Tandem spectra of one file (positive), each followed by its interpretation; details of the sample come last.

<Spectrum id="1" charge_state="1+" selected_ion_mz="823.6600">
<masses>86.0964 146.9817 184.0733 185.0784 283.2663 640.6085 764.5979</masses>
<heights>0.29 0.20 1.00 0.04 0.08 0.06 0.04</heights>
<ion>"C5H12N+" "C2H5NaO4P+" "" "" "" "" ""</ion>
</Spectrum>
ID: Tentative composition C46H93N2NaO6P+. RT = 416 s

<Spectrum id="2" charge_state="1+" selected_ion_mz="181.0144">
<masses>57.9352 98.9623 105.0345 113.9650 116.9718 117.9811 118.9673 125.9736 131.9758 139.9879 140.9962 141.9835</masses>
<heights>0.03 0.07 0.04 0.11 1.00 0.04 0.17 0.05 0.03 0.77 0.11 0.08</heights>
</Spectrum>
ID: Reads as inorganic or metal-containing ion. RT = 418 s

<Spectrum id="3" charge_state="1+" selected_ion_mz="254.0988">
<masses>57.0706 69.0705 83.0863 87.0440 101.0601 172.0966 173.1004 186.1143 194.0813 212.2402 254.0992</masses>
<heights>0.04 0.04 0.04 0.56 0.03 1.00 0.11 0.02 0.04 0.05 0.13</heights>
<ion>"" "" "C6H11+ (loss of C4H6NNaO5)" "C4H7O2+ (loss of C6H10NNaO3)" "" "C8H14NO3+ (loss of C2H3NaO2)" "" "" "C10H12NO3+ (loss of H5NaO2)" "" "C10H17NNaO5+ (precursor)"</ion>
</Spectrum>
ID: Tentatively 2-[acetyl(2-acetyloxyethyl)amino]ethyl acetate, CC(=O)OCCN(CCOC(C)=O)C(C)=O (C10H17NO5, [M+Na]+). Likely class: Carboxylic acids and derivatives. RT = 419 s.
Structure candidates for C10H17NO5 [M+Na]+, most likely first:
- 64% 2-[acetyl(2-acetyloxyethyl)amino]ethyl acetate, CC(=O)OCCN(CCOC(C)=O)C(C)=O
- 36% other

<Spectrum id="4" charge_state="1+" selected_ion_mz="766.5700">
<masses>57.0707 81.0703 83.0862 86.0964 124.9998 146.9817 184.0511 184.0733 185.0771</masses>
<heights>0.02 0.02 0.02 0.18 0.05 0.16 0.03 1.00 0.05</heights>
<ion>"" "" "" "C5H12N+" "C2H6O4P+" "" "" "C5H15NO4P+" ""</ion>
</Spectrum>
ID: Tentative composition C44H81NO7P+. Likely class: Glycerophospholipids. RT = 421 s

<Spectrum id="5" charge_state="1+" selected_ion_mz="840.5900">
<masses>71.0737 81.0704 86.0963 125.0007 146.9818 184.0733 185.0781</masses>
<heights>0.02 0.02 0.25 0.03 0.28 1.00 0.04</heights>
<ion>"" "" "C5H12N+" "" "C2H5NaO4P+" "" ""</ion>
</Spectrum>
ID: Tentative composition C48H84NNaO7P+. Likely class: Glycerophospholipids. A better scan would help confirm this. RT = 424 s

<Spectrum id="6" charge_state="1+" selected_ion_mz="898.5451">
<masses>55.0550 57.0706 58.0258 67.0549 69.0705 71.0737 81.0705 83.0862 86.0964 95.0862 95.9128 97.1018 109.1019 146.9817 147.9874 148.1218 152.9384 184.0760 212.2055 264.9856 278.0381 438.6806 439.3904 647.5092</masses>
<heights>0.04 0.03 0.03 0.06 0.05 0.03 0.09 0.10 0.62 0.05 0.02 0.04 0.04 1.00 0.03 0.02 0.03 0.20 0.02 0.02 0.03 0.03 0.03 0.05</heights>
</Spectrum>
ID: Low-mass fragments fit 95.0862 C7H11+, 86.0964 C5H12N+, 83.0862 C6H11+, 81.0705 C6H9+, 69.0705 C5H9+, 67.0549 C5H7+. Formula: undetermined. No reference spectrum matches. RT = 427 s

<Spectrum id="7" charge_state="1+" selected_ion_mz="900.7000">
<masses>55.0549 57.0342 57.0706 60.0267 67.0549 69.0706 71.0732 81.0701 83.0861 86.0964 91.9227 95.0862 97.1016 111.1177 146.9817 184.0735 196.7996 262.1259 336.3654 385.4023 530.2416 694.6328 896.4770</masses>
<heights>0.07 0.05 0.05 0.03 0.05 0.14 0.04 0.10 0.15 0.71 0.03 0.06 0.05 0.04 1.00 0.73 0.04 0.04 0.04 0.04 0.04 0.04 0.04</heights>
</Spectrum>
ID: Low-mass fragments fit 97.1016 C7H13+, 95.0862 C7H11+, 86.0964 C5H12N+, 83.0861 C6H11+, 81.0701 C6H9+, 69.0706 C5H9+, 57.0706 C4H9+, 55.0549 C4H7+. Formula: undetermined. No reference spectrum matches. RT = 431 s

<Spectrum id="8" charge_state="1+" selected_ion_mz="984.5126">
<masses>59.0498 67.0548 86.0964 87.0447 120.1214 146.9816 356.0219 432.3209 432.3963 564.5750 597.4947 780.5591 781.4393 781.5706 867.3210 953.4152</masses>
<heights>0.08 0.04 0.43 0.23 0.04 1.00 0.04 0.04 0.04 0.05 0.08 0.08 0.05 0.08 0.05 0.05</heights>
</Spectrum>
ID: Low-mass fragments fit 87.0447 C4H7O2+, 86.0964 C5H12N+, 59.0498 C3H7O+. Formula: undetermined. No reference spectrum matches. RT = 432 s

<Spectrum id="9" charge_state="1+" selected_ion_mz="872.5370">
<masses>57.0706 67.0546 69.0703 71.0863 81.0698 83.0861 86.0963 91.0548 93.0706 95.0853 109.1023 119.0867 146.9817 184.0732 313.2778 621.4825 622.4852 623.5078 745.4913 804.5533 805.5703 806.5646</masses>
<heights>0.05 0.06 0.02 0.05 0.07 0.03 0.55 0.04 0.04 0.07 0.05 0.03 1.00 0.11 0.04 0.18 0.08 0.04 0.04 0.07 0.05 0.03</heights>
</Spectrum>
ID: Low-mass fragments fit 95.0853 C7H11+, 86.0963 C5H12N+, 81.0698 C6H9+, 67.0546 C5H7+. Formula: undetermined. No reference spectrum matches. RT = 432 s

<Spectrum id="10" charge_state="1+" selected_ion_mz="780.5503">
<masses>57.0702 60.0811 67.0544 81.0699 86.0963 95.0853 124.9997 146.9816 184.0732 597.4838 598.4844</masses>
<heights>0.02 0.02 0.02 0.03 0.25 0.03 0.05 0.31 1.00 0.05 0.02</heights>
<ion>"" "" "" "" "C5H12N+" "" "C2H6O4P+" "" "C5H15NO4P+" "" ""</ion>
</Spectrum>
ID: A weak lead: PC 36:5, C44H78NO8P, [M+H]+. RT = 433 s

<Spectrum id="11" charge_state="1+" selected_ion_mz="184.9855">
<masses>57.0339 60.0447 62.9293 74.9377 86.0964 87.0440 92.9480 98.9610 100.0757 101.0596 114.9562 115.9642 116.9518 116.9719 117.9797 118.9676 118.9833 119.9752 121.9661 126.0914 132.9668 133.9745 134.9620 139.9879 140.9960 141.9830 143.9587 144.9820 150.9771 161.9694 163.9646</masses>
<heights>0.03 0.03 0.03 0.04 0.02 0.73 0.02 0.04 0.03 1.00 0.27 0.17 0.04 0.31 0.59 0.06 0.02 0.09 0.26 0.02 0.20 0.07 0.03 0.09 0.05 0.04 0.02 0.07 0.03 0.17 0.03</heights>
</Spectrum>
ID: Reads as inorganic or metal-containing ion. RT = 433 s

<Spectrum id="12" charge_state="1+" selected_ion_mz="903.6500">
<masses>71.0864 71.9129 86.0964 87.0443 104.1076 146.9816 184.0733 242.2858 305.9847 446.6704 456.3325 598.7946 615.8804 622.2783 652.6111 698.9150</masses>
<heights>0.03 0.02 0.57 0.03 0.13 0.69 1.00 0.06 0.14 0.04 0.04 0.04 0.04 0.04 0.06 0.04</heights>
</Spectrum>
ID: Low-mass fragments fit 104.1076 C5H14NO+, 86.0964 C5H12N+. Formula: undetermined. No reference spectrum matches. RT = 434 s

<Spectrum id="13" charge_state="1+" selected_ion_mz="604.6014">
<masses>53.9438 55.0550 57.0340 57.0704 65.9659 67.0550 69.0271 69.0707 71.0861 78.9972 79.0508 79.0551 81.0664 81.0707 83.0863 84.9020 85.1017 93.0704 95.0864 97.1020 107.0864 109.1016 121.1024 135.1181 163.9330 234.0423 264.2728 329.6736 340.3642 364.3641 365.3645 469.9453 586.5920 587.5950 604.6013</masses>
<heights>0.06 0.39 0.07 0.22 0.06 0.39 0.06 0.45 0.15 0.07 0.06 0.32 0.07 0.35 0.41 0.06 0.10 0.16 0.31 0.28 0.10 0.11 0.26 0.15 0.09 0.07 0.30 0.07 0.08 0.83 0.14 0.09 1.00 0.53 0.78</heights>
<ion>"" "C4H7+" "C3H5O+" "C4H9+" "" "C5H7+" "" "C5H9+" "C5H11+" "" "" "C6H7+" "" "C6H9+" "C6H11+" "" "C6H13+" "C7H9+" "C7H11+" "C7H13+" "C8H11+" "C8H13+" "" "" "" "" "" "" "" "" "" "" "C40H76NO+ (loss of H2O)" "" "C40H78NO2+ (precursor)"</ion>
</Spectrum>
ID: A weak lead: Cer 40:1;O2, C40H79NO3, [M+H-H2O]+. RT = 435 s

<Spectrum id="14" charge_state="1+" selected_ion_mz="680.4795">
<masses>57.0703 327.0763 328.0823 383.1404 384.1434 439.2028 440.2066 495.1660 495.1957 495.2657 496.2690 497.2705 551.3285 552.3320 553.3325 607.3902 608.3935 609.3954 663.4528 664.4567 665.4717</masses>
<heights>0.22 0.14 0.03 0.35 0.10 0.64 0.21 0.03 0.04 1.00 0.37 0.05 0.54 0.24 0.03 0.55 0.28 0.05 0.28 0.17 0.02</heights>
<ion>"C4H9+" "C18H16O4P+" "" "C22H24O4P+" "" "C26H32O4P+" "" "" "" "C30H40O4P+ (loss of C12H27N)" "" "" "C34H48O4P+ (loss of C8H19N)" "" "" "C38H56O4P+ (loss of C4H11N)" "" "" "C42H64O4P+ (loss of NH3)" "" ""</ion>
</Spectrum>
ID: [M+NH4]+ of C42H63O4P, probably Tris(2,4-di-tert-butylphenyl)phosphate, CC(C)(C)c1ccc(OP(=O)(Oc2ccc(C(C)(C)C)cc2C(C)(C)C)Oc2ccc(C(C)(C)C)cc2C(C)(C)C)c(C(C)(C)C)c1. Likely class: Organic phosphoric acids and derivatives. RT = 435 s.
Structure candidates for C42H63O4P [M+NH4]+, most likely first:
- 86% Tris(2,4-di-tert-butylphenyl)phosphate, CC(C)(C)c1ccc(OP(=O)(Oc2ccc(C(C)(C)C)cc2C(C)(C)C)Oc2ccc(C(C)(C)C)cc2C(C)(C)C)c(C(C)(C)C)c1
- 14% other

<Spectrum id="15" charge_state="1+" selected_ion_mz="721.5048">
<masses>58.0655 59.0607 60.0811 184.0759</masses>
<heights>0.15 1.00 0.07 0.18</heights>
<ion>"C3H8N+" "C2H7N2+" "C3H10N+" "C12H10NO+"</ion>
</Spectrum>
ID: Tentative composition C44H70N2O4P+. Another ion of the same compound would help confirm this. RT = 436 s

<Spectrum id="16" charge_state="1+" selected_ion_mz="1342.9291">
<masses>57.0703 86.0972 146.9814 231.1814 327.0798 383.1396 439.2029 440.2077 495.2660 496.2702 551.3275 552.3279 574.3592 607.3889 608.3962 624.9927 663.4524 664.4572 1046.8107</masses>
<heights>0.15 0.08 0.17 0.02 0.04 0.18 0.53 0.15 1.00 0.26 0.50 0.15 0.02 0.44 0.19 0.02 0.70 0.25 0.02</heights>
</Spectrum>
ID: Tentative composition C84H130NO8P2+. Another ion of the same compound would help confirm this. Much of the strong signal is not assigned to this ion. RT = 436 s

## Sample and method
Organism: Homo sapiens
Mass spectrometer: Q Exactive
Preparation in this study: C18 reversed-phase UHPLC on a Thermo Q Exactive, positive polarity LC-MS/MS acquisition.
Material: blood plasma
Method: C18 RP-UHPLC, positive mode, Q Exactive
Title: ONR HumanStudy
Accession: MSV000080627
